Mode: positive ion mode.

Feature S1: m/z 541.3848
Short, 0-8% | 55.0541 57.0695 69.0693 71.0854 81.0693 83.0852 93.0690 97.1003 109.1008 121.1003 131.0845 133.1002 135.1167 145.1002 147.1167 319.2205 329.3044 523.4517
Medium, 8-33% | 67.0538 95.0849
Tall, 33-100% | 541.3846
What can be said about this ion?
Fragments with one fitting formula: 145.1002 C11H13+, 133.1002 C10H13+, 131.0845 C10H11+, 121.1003 C9H13+, 109.1008 C8H13+, 97.1003 C7H13+, 95.0849 C7H11+, 93.0690 C7H9+, 83.0852 C6H11+, 81.0693 C6H9+, 71.0854 C5H11+, 69.0693 C5H9+, 67.0538 C5H7+, 57.0695 C4H9+, 55.0541 C4H7+. RT 14.4 min.

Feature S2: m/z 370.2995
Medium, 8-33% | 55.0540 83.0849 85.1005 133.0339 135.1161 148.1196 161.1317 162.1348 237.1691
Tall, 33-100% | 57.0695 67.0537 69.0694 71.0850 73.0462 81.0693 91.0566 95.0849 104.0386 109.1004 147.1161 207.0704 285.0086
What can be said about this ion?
Fragments with one fitting formula: 161.1317 C12H17+, 147.1161 C11H15+, 135.1161 C10H15+, 109.1004 C8H13+, 95.0849 C7H11+, 85.1005 C6H13+, 83.0849 C6H11+, 81.0693 C6H9+, 71.0850 C5H11+, 69.0694 C5H9+, 67.0537 C5H7+, 57.0695 C4H9+, 55.0540 C4H7+. RT 14.1 min.

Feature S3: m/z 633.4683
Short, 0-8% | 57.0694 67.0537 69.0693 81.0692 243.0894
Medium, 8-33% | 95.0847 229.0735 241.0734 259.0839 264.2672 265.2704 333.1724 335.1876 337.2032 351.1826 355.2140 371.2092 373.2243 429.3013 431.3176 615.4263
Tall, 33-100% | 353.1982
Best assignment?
Fragments with one fitting formula: 95.0847 C7H11+, 81.0692 C6H9+, 69.0693 C5H9+, 67.0537 C5H7+, 57.0694 C4H9+. RT 14.3 min.

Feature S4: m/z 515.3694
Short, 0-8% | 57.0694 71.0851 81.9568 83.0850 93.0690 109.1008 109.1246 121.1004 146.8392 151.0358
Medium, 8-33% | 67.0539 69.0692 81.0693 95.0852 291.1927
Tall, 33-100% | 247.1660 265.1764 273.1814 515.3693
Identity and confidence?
Ion C30H52NaO5+, likely [M+Na]+ of C30H52O5; structure open. (p = 0.71). RT 14.3 min.
Assigned peaks: m/z 57.0694 C4H9+; m/z 67.0539 C5H7+; m/z 69.0692 C5H9+; m/z 71.0851 C5H11+; m/z 81.0693 C6H9+; m/z 83.0850 C6H11+; m/z 93.0690 C7H9+; m/z 95.0852 C7H11+; m/z 109.1008 C8H13+; m/z 121.1004 C9H13+; m/z 151.0358 C6H8NaO3+; m/z 247.1660 C14H24NaO2+; m/z 265.1764 C14H26NaO3+; m/z 273.1814 C16H26NaO2+; m/z 291.1927 C18H27O3+; m/z 515.3693 C30H52NaO5+ precursor

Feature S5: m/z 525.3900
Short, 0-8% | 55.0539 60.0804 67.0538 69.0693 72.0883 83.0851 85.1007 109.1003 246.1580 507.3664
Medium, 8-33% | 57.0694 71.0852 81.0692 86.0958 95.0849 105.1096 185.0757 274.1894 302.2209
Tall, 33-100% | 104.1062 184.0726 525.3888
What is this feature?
Fragments with one fitting formula: 109.1003 C8H13+, 104.1062 C5H14NO+, 95.0849 C7H11+, 86.0958 C5H12N+, 85.1007 C6H13+, 83.0851 C6H11+, 81.0692 C6H9+, 71.0852 C5H11+, 69.0693 C5H9+, 67.0538 C5H7+, 60.0804 C3H10N+, 57.0694 C4H9+. Often a marker: 104.1062 (choline); isomers are possible. RT 14.7 min.

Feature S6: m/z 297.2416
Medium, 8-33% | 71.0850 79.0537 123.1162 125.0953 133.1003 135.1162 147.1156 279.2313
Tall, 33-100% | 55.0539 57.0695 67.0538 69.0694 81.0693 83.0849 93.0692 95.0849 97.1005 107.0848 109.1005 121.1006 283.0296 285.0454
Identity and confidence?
Composition C18H33O3+; not identified further. (p = 1.00). RT 14.3 min.
Assigned peaks: m/z 55.0539 C4H7+; m/z 57.0695 C4H9+; m/z 67.0538 C5H7+; m/z 69.0694 C5H9+; m/z 71.0850 C5H11+; m/z 79.0537 C6H7+; m/z 81.0693 C6H9+; m/z 83.0849 C6H11+; m/z 93.0692 C7H9+; m/z 95.0849 C7H11+; m/z 97.1005 C7H13+; m/z 107.0848 C8H11+ (loss of C10H22O3); m/z 109.1005 C8H13+ (loss of C10H20O3); m/z 121.1006 C9H13+ (loss of C9H20O3); m/z 123.1162 C9H15+ (loss of C9H18O3); m/z 125.0953 C8H13O+ (loss of C10H20O2); m/z 133.1003 C10H13+ (loss of C8H20O3); m/z 135.1162 C10H15+ (loss of C8H18O3); m/z 147.1156 C11H15+ (loss of C7H18O3)

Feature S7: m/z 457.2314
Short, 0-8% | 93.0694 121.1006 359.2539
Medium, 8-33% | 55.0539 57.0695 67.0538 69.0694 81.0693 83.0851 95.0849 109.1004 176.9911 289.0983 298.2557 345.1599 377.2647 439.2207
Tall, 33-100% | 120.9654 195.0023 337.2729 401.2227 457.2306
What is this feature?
Composition C21H39NaO7P+; not identified further. Likely class: Glycerophospholipids. (p = 0.98). RT 14.1 min.
Assigned peaks: m/z 55.0539 C4H7+; m/z 57.0695 C4H9+; m/z 67.0538 C5H7+; m/z 69.0694 C5H9+; m/z 81.0693 C6H9+; m/z 83.0851 C6H11+; m/z 93.0694 C7H9+; m/z 95.0849 C7H11+; m/z 109.1004 C8H13+; m/z 121.1006 C9H13+; m/z 176.9911 C3H7NaO5P+; m/z 195.0023 C3H9NaO6P+; m/z 359.2539 C21H36NaO3+ (loss of H3PO4); m/z 377.2647 C21H38NaO4+ (loss of HPO3); m/z 439.2207 C21H37NaO6P+ (loss of H2O); m/z 457.2306 C21H39NaO7P+ precursor

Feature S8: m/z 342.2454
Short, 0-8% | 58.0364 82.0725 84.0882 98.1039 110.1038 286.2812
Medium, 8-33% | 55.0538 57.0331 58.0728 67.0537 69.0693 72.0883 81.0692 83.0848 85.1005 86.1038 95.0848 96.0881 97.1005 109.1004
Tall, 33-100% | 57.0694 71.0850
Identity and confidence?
Formula candidates: C19H36NO2S+ 0.69. If right, neutral C19H35NO2S, [M+H]+. Assuming C19H36NO2S+: fragments: 109.1004 C8H13+, 97.1005 C7H13+, 95.0848 C7H11+, 85.1005 C6H13+, 83.0848 C6H11+, 81.0692 C6H9+, 71.0850 C5H11+, 69.0693 C5H9+, 67.0537 C5H7+, 57.0694 C4H9+, 57.0331 C3H5O+, 55.0538 C4H7+. RT 14.3 min.

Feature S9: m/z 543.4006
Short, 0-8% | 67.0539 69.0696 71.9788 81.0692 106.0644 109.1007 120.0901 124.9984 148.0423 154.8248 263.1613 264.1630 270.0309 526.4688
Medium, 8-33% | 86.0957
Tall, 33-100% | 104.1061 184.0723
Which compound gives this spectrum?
Fragments with one fitting formula: 109.1007 C8H13+, 104.1061 C5H14NO+, 86.0957 C5H12N+, 67.0539 C5H7+. Often a marker: 104.1061 (choline); isomers are possible. RT 14.4 min.

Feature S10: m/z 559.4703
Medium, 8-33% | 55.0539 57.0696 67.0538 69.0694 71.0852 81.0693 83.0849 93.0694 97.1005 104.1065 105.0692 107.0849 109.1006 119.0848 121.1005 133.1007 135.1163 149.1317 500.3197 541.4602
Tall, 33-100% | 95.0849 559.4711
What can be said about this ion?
Fragments with one fitting formula: 149.1317 C11H17+, 135.1163 C10H15+, 133.1007 C10H13+, 121.1005 C9H13+, 119.0848 C9H11+, 109.1006 C8H13+, 107.0849 C8H11+, 105.0692 C8H9+, 104.1065 C5H14NO+, 97.1005 C7H13+, 95.0849 C7H11+, 93.0694 C7H9+, 83.0849 C6H11+, 81.0693 C6H9+, 71.0852 C5H11+, 69.0694 C5H9+, 67.0538 C5H7+, 57.0696 C4H9+, 55.0539 C4H7+. Often a marker: 104.1065 (choline); isomers are possible. RT 14.2 min.

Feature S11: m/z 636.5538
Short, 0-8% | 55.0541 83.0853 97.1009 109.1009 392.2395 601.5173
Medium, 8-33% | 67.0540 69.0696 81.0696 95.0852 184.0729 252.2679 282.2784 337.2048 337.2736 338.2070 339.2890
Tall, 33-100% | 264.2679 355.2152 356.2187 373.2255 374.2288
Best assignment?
Best ion formula, uncertain: C39H74NO5+. Much of the strong signal is not assigned to this ion. RT 14.6 min.

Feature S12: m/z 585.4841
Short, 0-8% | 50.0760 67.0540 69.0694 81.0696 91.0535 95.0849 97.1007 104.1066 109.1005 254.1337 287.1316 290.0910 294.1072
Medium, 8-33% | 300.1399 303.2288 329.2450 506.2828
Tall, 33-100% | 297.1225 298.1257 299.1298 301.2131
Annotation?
Fragments with one fitting formula: 109.1005 C8H13+, 95.0849 C7H11+, 81.0696 C6H9+. RT 14.7 min.

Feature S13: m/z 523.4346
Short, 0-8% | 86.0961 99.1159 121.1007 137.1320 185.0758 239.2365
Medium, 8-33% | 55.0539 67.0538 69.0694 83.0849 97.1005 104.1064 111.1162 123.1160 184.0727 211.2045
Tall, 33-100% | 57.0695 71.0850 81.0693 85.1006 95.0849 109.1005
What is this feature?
Best ion formula, uncertain: C32H59O5+. This ion alone may not settle the call. (p = 0.79). RT 14.6 min.
Assigned peaks: m/z 55.0539 C4H7+; m/z 57.0695 C4H9+; m/z 67.0538 C5H7+; m/z 69.0694 C5H9+; m/z 71.0850 C5H11+; m/z 81.0693 C6H9+; m/z 83.0849 C6H11+; m/z 85.1006 C6H13+; m/z 95.0849 C7H11+; m/z 97.1005 C7H13+; m/z 99.1159 C7H15+; m/z 109.1005 C8H13+; m/z 111.1162 C8H15+; m/z 121.1007 C9H13+; m/z 123.1160 C9H15+; m/z 137.1320 C10H17+; m/z 184.0727 C9H12O4+•; m/z 211.2045 C14H27O+; m/z 239.2365 C16H31O+

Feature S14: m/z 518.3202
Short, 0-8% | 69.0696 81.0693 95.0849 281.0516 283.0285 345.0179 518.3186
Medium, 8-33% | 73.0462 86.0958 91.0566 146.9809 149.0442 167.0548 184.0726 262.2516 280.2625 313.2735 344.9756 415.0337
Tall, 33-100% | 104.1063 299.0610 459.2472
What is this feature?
Tentatively the lipid LPC 16:0 (C24H50NO7P, [M+Na]+). RT 13.9 min.

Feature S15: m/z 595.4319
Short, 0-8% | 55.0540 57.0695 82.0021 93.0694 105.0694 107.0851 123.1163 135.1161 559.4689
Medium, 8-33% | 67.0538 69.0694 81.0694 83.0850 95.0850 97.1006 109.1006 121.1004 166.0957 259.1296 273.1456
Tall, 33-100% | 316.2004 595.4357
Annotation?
Fragments with one fitting formula: 123.1163 C9H15+, 121.1004 C9H13+, 109.1006 C8H13+, 97.1006 C7H13+, 95.0850 C7H11+, 93.0694 C7H9+, 83.0850 C6H11+, 81.0694 C6H9+, 69.0694 C5H9+, 67.0538 C5H7+, 57.0695 C4H9+, 55.0540 C4H7+. Formula candidates: C36H60NaO5+ 0.30. RT 14.3 min.

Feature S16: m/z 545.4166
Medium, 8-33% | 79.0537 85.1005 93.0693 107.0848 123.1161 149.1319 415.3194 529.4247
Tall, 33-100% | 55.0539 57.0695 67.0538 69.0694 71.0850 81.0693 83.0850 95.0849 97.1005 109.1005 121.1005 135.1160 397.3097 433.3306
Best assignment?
Ion C32H58NaO5+, likely [M+Na]+ of C32H58O5; structure open. This scan alone may not settle the call. (p = 0.81). RT 14.6 min.
Assigned peaks: m/z 55.0539 C4H7+; m/z 57.0695 C4H9+; m/z 67.0538 C5H7+; m/z 69.0694 C5H9+; m/z 71.0850 C5H11+; m/z 79.0537 C6H7+; m/z 81.0693 C6H9+; m/z 83.0850 C6H11+; m/z 85.1005 C6H13+; m/z 93.0693 C7H9+; m/z 95.0849 C7H11+; m/z 97.1005 C7H13+; m/z 107.0848 C8H11+; m/z 109.1005 C8H13+; m/z 121.1005 C9H13+; m/z 123.1161 C9H15+; m/z 135.1160 C10H15+; m/z 149.1319 C11H17+

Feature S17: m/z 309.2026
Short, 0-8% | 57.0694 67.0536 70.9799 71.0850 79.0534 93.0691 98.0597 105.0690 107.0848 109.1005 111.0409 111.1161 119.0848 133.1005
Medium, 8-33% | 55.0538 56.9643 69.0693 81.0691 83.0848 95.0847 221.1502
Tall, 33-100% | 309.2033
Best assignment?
Ion C16H30NaO4+, likely [M+Na]+ of C16H30O4; structure open. (p = 0.92). RT 14.0 min.
Assigned peaks: m/z 55.0538 C4H7+; m/z 57.0694 C4H9+; m/z 67.0536 C5H7+; m/z 69.0693 C5H9+; m/z 71.0850 C5H11+; m/z 79.0534 C6H7+; m/z 81.0691 C6H9+; m/z 83.0848 C6H11+; m/z 93.0691 C7H9+; m/z 95.0847 C7H11+; m/z 105.0690 C8H9+; m/z 107.0848 C8H11+; m/z 109.1005 C8H13+; m/z 111.0409 C4H8NaO2+ (loss of C12H22O2); m/z 111.1161 C8H15+ (loss of C8H15NaO4); m/z 119.0848 C9H11+ (loss of C7H19NaO4); m/z 133.1005 C10H13+ (loss of C6H17NaO4); m/z 221.1502 C12H22NaO2+ (loss of C4H8O2); m/z 309.2033 C16H30NaO4+ precursor

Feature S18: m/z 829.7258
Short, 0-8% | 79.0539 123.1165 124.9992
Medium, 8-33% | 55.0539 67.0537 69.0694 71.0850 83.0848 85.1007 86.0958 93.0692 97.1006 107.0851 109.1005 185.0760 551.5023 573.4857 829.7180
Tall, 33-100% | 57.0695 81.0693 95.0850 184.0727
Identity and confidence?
Fragments with one fitting formula: 123.1165 C9H15+, 109.1005 C8H13+, 107.0851 C8H11+, 97.1006 C7H13+, 95.0850 C7H11+, 93.0692 C7H9+, 86.0958 C5H12N+, 85.1007 C6H13+, 83.0848 C6H11+, 81.0693 C6H9+, 79.0539 C6H7+, 71.0850 C5H11+, 69.0694 C5H9+, 67.0537 C5H7+, 57.0695 C4H9+, 55.0539 C4H7+. RT 14.3 min.

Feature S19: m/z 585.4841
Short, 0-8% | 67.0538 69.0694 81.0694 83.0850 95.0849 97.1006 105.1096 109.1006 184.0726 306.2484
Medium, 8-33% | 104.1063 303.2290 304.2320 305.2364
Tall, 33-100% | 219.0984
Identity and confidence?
Tentatively 11-[(9Z,12Z)-octadeca-9,12-dienoyl]oxyoctadecanoic acid, CCCCCC=CCC=CCCCCCCCC(=O)OC(CCCCCCC)CCCCCCCCCC(=O)O or a related isomer (C36H66O4, [M+Na]+). Likely class: Fatty Acyls. This scan alone may not settle the call. (p = 0.50). RT 14.1 min.
Assigned peaks: m/z 95.0849 C7H11+; m/z 219.0984 C11H16NaO3+; m/z 303.2290 C20H31O2+
Possible structures for C36H66O4 [M+Na]+ (probability): FAHFA 36:2, CCCCCCCCC=CCCCCCCCC(=O)OC(C=CCCCCCCCC)CCCCCCC(=O)O, p=8%; 12-[(9Z,12Z)-octadeca-9,12-dienoyl]oxyoctadecanoic acid, CCCCCC=CCC=CCCCCCCCC(=O)OC(CCCCCC)CCCCCCCCCCC(=O)O, p=8%; 10-[(9Z,12Z)-octadeca-9,12-dienoyl]oxyoctadecanoic acid, CCCCCC=CCC=CCCCCCCCC(=O)OC(CCCCCCCC)CCCCCCCCC(=O)O, p=5%; [(Z)-octadec-9-enoyl] (Z)-octadec-9-eneperoxoate, CCCCCCCCC=CCCCCCCCC(=O)OOC(=O)CCCCCCCC=CCCCCCCCC, p=4%; 11-[(9Z,12Z)-octadeca-9,12-dienoyl]oxyoctadecanoic acid, CCCCCC=CCC=CCCCCCCCC(=O)OC(CCCCCCC)CCCCCCCCCC(=O)O, p=3%; other, p=72%

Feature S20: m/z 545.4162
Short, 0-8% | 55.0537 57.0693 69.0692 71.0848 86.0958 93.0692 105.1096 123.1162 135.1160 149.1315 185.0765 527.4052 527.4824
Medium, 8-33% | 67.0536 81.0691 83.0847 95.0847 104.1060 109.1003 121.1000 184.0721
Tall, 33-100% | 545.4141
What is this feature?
Fragments with one fitting formula: 149.1315 C11H17+, 135.1160 C10H15+, 123.1162 C9H15+, 121.1000 C9H13+, 109.1003 C8H13+, 104.1060 C5H14NO+, 95.0847 C7H11+, 93.0692 C7H9+, 86.0958 C5H12N+, 83.0847 C6H11+, 81.0691 C6H9+, 71.0848 C5H11+, 69.0692 C5H9+, 67.0536 C5H7+, 57.0693 C4H9+, 55.0537 C4H7+. Often a marker: 104.1060 (choline); isomers are possible. RT 14.0 min.

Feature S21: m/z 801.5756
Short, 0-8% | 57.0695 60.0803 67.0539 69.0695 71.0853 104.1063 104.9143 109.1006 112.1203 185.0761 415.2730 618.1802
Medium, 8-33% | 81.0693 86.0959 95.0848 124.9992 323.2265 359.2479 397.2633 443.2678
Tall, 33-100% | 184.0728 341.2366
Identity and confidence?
Fragments with one fitting formula: 95.0848 C7H11+, 86.0959 C5H12N+, 81.0693 C6H9+, 71.0853 C5H11+, 69.0695 C5H9+, 67.0539 C5H7+, 57.0695 C4H9+. RT 14.2 min.

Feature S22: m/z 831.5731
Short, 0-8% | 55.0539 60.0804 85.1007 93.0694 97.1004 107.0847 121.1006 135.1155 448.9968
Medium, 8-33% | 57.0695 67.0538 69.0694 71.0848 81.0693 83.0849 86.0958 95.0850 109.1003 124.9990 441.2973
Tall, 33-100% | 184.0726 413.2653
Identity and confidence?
Fragments with one fitting formula: 121.1006 C9H13+, 109.1003 C8H13+, 95.0850 C7H11+, 86.0958 C5H12N+, 85.1007 C6H13+, 83.0849 C6H11+, 81.0693 C6H9+, 71.0848 C5H11+, 69.0694 C5H9+, 67.0538 C5H7+, 57.0695 C4H9+, 55.0539 C4H7+. RT 14.5 min.

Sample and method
Sample origin: Homo sapiens
Acquired on: Orbitrap Fusion Lumos
Study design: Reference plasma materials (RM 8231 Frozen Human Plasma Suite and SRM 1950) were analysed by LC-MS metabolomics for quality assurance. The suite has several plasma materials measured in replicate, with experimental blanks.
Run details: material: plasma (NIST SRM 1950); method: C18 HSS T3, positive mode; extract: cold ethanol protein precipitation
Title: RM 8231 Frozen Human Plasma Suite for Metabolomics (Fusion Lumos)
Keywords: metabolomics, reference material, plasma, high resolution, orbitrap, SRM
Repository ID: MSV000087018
